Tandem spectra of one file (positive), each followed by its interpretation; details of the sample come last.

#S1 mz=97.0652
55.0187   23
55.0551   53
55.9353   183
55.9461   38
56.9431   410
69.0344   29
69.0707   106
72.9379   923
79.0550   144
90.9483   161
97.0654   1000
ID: Losses from the precursor: H2O to 79.0550, CO to 69.0707. By mass alone: 79.0550 C6H7+. Formula: undetermined. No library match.

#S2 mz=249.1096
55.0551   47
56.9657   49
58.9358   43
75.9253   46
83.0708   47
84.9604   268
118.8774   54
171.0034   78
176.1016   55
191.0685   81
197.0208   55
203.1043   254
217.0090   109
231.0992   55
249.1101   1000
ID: Best ion formula, uncertain: C12H18NaO4+. The call may need more than this one scan.

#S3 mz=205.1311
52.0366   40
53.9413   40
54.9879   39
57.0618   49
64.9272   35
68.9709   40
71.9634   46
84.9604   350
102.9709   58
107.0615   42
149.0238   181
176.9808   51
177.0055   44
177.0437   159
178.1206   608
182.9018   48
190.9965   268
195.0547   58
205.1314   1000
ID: Best ion formula, uncertain: C10H18N2NaO+.

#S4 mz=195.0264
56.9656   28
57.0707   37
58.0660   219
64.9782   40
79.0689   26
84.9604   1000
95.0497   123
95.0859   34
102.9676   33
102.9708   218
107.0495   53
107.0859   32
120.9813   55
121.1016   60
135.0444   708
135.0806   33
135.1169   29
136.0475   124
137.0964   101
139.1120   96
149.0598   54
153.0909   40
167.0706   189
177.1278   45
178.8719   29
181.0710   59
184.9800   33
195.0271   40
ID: By mass alone: 95.0497 C6H7O+. Formula: undetermined. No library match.

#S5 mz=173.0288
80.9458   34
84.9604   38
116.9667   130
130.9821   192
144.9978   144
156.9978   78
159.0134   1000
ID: Likely magnesium adduct ion: MgC4H6N4ONa+.

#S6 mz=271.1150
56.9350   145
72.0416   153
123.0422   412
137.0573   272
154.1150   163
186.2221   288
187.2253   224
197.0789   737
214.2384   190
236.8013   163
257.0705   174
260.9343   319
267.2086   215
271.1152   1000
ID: Best ion formula, uncertain: C11H20NaO6+. The call may need more than this one scan.

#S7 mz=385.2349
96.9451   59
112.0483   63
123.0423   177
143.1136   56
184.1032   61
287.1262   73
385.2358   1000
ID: Best ion formula, uncertain: C22H34NaO4+.
Annotated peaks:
123.0423 C5H8NaO2+
287.1262 C15H20NaO4+
385.2358 C22H34NaO4+ (precursor)
Ranked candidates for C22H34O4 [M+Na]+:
0.14 Diisoheptyl phthalate, CC(C)CCCCOC(=O)c1ccccc1C(=O)OCCCCC(C)C
0.03 Diheptyl phthalate, CCCCCCCOC(=O)c1ccccc1C(=O)OCCCCCCC
0.83 something else

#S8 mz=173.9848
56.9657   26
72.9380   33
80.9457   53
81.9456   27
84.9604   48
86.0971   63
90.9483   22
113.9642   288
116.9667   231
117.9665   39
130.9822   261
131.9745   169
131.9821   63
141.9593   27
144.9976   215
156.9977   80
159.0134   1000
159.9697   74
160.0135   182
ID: Reads as inorganic or metal-containing ion.

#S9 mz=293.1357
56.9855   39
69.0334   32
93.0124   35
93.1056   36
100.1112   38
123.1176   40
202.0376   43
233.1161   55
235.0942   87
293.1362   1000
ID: Best ion formula, uncertain: C14H22NaO5+.
Annotated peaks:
69.0334 C4H5O+
123.1176 C9H15+
233.1161 C12H18NaO3+
235.0942 C11H16NaO4+
293.1362 C14H22NaO5+ (precursor)

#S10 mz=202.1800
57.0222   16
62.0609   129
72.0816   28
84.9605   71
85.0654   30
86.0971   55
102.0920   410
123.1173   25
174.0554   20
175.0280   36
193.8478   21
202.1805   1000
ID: [M+H]+ of C11H23NO2, probably 4-Hydroxy-1-(2-hydroxyethyl)-2,2,6,6-tetramethylpiperidine, CC1(C)CC(O)CC(C)(C)N1CCO. Likely class: Piperidines.
Annotated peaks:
62.0609 C2H8NO+
72.0816 C4H10N+
85.0654 C5H9O+
86.0971 C5H12N+
102.0920 C5H12NO+
123.1173 C9H15+
202.1805 C11H24NO2+ (precursor)
Ranked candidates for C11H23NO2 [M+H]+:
0.76 4-Hydroxy-1-(2-hydroxyethyl)-2,2,6,6-tetramethylpiperidine, CC1(C)CC(O)CC(C)(C)N1CCO
0.04 1-(2-hydroxyethyl)-2,2,5,6-tetramethylpiperidin-4-ol, CC1C(O)CC(C)(C)N(CCO)C1C
0.04 1-(2-hydroxyethyl)-2,2,5,5-tetramethylpiperidin-4-ol, CC1(C)CN(CCO)C(C)(C)CC1O
0.16 something else

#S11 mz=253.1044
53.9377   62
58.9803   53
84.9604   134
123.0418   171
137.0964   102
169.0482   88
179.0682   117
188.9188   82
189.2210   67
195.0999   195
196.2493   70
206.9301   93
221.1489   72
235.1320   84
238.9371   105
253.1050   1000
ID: Best ion formula, uncertain: C11H18NaO5+. The call may need more than this one scan.

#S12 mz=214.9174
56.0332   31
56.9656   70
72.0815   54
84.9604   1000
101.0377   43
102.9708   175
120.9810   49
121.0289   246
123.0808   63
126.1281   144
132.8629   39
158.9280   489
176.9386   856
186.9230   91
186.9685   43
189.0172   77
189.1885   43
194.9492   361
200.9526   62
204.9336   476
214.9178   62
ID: Reads as inorganic or metal-containing ion.

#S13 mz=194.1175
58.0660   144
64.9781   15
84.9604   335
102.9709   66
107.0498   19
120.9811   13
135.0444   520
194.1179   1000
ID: [M]+ of C11H16NO2; best candidate, uncertain: (4-carboxyphenyl)methyl-trimethylazanium, C[N+](C)(C)Cc1ccc(C(=O)O)cc1.
Annotated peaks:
58.0660 C3H8N+
135.0444 C8H7O2+
194.1179 C11H16NO2+ (precursor)
Ranked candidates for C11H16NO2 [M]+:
0.53 (4-carboxyphenyl)methyl-trimethylazanium, C[N+](C)(C)Cc1ccc(C(=O)O)cc1
0.05 (3-carboxyphenyl)methyl-trimethylazanium, C[N+](C)(C)Cc1cccc(C(=O)O)c1
0.42 something else

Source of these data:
Mass spectrometer: Q Exactive
Preparation in this study: Commercial chemical standards in 96-well plate, positive-mode ESI, Q Exactive Orbitrap LC-MS/MS.
Study design: Chemical standards were run individually in a 96-well plate to build reference MS/MS spectra for a GNPS library (MSMS-Chooser workflow). Each well holds one commercial compound; there is no biological comparison.
Material: 3-DEHYDROSHIKIMATE
Method: positive ESI, Q Exactive Orbitrap
Run type: standard
Data set: MSMS-Chooser - GNPS00005
